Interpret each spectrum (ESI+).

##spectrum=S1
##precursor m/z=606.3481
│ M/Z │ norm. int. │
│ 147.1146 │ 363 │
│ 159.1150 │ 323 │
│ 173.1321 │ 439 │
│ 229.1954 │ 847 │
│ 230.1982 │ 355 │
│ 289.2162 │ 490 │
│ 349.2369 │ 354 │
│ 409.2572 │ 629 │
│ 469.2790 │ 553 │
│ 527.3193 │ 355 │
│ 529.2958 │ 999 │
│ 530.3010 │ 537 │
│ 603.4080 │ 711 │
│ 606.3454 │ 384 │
Tentative composition C29H52NO12+. A better scan would help confirm this. Retention 356 s.

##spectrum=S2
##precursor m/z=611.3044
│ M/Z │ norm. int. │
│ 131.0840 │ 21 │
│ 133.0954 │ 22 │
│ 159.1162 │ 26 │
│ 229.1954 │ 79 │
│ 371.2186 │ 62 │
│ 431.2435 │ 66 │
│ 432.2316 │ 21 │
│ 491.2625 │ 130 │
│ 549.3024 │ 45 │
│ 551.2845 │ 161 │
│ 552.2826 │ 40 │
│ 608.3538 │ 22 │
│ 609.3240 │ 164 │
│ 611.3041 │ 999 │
Tentative composition C29H48NaO12+. A better scan would help confirm this. Retention 357 s.
Peaks:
  611.3041 = C29H48NaO12+ (precursor)
  549.3024 = C28H46NaO9+
  371.2186 = C21H32NaO4+
  229.1954 = C17H25+
  159.1162 = C12H15+

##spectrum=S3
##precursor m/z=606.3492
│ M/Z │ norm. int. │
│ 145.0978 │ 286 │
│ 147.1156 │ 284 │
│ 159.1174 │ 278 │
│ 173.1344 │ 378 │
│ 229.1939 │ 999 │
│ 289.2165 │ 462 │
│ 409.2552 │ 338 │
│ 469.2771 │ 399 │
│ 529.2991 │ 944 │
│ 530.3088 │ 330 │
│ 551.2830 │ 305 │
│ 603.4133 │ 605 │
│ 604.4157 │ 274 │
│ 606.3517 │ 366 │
Tentative composition C29H52NO12+. A better scan would help confirm this. Retention 357 s.
Peaks:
  606.3517 = C29H52NO12+ (precursor)
  530.3088 = C27H46O10+•
  529.2991 = C27H45O10+
  469.2771 = C25H41O8+
  409.2552 = C23H37O6+
  289.2165 = C19H29O2+
  229.1939 = C17H25+
  159.1174 = C12H15+
  147.1156 = C11H15+

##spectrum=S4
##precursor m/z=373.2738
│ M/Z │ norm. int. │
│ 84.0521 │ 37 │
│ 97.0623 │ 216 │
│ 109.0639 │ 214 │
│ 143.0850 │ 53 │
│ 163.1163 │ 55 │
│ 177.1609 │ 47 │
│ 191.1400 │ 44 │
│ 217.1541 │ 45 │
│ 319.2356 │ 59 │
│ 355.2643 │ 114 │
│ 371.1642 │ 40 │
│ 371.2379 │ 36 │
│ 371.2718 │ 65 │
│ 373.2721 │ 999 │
Ion formula C24H37O3+; adduct and structure open. Retention 357 s.

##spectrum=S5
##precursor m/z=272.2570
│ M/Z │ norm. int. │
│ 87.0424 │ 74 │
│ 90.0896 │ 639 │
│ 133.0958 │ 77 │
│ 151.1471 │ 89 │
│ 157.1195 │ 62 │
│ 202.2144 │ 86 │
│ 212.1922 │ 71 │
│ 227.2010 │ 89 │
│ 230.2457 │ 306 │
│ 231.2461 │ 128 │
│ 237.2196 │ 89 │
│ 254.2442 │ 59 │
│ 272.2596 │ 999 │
Tentative composition C16H34NO2+. A better scan would help confirm this. Retention 357 s.

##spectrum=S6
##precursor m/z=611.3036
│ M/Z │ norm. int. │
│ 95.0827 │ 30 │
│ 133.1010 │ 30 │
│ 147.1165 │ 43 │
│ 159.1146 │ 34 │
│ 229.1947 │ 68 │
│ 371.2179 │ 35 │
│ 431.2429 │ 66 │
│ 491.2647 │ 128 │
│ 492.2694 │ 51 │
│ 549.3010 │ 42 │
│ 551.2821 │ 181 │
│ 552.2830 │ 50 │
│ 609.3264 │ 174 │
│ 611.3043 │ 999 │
Tentative composition C29H48NaO12+. A better scan would help confirm this. Retention 358 s.
Peaks:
  611.3043 = C29H48NaO12+ (precursor)
  551.2821 = C27H44NaO10+
  549.3010 = C28H46NaO9+
  491.2647 = C27H39O8+
  371.2179 = C21H32NaO4+
  229.1947 = C17H25+
  147.1165 = C11H15+
  133.1010 = C10H13+

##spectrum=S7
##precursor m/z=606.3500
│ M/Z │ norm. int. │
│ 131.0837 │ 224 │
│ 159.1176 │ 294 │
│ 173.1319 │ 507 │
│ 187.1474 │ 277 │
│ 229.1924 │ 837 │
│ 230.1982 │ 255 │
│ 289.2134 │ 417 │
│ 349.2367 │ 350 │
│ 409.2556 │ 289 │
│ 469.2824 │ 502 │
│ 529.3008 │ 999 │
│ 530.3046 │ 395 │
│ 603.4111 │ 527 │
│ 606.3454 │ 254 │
Ion formula C29H52NO12+; adduct and structure open. A better scan would help confirm this. Retention 358 s.
Peaks:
  606.3454 = C29H52NO12+ (precursor)
  529.3008 = C27H45O10+
  469.2824 = C28H39NO5+•
  409.2556 = C23H37O6+
  349.2367 = C21H33O4+
  187.1474 = C14H19+
  173.1319 = C13H17+

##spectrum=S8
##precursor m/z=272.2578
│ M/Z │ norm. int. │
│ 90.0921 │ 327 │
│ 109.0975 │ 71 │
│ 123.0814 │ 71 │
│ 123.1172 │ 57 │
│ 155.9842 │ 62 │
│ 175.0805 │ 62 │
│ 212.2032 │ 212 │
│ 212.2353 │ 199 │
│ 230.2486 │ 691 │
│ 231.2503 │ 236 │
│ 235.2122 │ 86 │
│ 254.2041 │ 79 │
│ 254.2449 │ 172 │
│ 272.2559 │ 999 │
Ion formula C16H34NO2+; adduct and structure open. Retention 358 s.

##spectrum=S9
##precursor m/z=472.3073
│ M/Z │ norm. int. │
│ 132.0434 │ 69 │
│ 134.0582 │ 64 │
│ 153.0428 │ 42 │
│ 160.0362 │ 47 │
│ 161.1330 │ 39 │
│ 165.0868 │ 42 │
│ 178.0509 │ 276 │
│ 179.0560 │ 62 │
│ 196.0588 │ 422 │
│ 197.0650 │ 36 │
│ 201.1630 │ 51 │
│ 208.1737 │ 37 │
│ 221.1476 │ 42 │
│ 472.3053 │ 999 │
Tentative composition C28H42NO5+. A better scan would help confirm this. Retention 358 s.
Peaks:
  472.3053 = C28H42NO5+ (precursor)
  201.1630 = C15H21+
  196.0588 = C9H10NO4+
  161.1330 = C12H17+
  153.0428 = C7H7NO3+•
  132.0434 = C8H6NO+

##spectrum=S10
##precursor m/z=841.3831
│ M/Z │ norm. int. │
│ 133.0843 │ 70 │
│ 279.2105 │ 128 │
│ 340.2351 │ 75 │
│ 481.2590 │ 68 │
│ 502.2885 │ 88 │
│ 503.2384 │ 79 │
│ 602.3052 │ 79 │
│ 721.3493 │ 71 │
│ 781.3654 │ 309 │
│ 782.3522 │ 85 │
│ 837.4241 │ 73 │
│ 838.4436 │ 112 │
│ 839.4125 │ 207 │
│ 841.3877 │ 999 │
Tentative composition C41H54N8NaO10+. A better scan would help confirm this. Retention 359 s.
Peaks:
  841.3877 = C41H54N8NaO10+ (precursor)
  782.3522 = C41H48N7O9+
  279.2105 = C21H27+

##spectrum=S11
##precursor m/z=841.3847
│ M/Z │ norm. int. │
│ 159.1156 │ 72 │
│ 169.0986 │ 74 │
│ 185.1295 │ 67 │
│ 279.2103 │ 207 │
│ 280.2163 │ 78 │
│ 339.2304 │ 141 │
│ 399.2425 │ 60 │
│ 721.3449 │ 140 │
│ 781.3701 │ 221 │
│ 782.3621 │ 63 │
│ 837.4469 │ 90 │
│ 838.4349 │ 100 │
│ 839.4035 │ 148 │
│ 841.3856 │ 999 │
Tentative composition C41H54N8NaO10+. A better scan would help confirm this. Retention 360 s.
Peaks:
  841.3856 = C41H54N8NaO10+ (precursor)
  782.3621 = C40H51N6NaO9+•
  781.3701 = C41H49N8O8+
  279.2103 = C21H27+
  159.1156 = C12H15+

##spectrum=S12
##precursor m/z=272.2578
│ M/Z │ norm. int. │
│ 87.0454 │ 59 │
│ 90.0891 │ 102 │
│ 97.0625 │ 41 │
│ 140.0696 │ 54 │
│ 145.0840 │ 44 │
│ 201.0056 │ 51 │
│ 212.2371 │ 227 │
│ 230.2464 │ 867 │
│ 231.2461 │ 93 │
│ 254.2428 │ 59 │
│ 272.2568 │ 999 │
Ion formula C16H34NO2+; adduct and structure open. A better scan would help confirm this. Retention 360 s.
Peaks:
  272.2568 = C16H34NO2+ (precursor)
  230.2464 = C14H32NO+
  212.2371 = C14H30N+

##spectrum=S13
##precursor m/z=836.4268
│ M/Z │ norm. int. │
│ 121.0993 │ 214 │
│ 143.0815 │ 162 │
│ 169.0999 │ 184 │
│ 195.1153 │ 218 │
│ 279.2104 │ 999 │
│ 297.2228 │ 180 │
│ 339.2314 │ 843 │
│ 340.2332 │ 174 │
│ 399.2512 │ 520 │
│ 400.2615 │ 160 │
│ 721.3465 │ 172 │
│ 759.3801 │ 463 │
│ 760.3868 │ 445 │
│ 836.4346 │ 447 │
Tentative composition C39H66NO18+. Retention 360 s.
Peaks:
  836.4346 = C39H66NO18+ (precursor)
  760.3868 = C37H60O16+•
  759.3801 = C37H59O16+
  721.3465 = C33H55NO16+•
  400.2615 = C28H34NO+
  399.2512 = C25H35O4+
  339.2314 = C23H31O2+
  279.2104 = C21H27+
  195.1153 = C15H15+
  169.0999 = C13H13+

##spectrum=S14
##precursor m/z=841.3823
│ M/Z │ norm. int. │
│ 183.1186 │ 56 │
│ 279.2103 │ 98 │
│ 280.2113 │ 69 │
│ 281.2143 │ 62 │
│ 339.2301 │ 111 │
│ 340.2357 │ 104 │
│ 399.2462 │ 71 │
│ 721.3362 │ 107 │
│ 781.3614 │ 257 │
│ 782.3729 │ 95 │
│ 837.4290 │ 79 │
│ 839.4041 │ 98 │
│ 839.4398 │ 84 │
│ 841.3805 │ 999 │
Tentative composition C41H54N8NaO10+. A better scan would help confirm this. Retention 360 s.
Peaks:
  841.3805 = C41H54N8NaO10+ (precursor)
  781.3614 = C39H50N8NaO8+
  281.2143 = C20H27N+•
  279.2103 = C21H27+

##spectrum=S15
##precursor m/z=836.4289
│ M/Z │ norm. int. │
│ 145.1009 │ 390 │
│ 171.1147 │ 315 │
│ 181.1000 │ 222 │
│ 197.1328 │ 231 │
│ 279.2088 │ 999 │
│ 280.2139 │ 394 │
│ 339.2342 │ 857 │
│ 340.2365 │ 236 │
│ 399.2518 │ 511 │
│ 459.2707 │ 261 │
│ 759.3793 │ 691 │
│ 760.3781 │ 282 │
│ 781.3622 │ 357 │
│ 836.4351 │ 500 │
Low-mass fragments fit 145.1009 C11H13+. Retention 361 s.

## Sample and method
Sample origin: Homo sapiens
Mass spectrometer: maXis
Study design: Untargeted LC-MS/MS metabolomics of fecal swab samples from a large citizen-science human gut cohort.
Material: feces
Extract: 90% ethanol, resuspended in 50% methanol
Clinical group: unhealthy (not otherwise specified)
Dataset: AmericanGut3K dataset
Keywords: Fecal
Repository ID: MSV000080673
